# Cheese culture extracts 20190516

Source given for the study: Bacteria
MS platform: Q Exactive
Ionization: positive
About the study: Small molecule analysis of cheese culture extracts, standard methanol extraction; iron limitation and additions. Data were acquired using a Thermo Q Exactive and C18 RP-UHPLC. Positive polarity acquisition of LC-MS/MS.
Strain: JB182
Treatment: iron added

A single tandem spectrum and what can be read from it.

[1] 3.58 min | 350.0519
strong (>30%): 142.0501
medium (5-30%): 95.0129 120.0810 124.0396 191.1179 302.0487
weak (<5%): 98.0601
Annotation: Mass differences fit CH4S to 302.0487. Candidate ion formulas, none certain: C16H16NO4S2+, score 0.60. If right, neutral C16H15NO4S2, [M+H]+. If C16H16NO4S2+: peaks explained: 302.0487 C15H12NO4S+, 142.0501 C6H8NO3+, 124.0396 C6H6NO2+, 120.0810 C8H10N+, 98.0601 C5H8NO+, 95.0129 C5H3O2+.
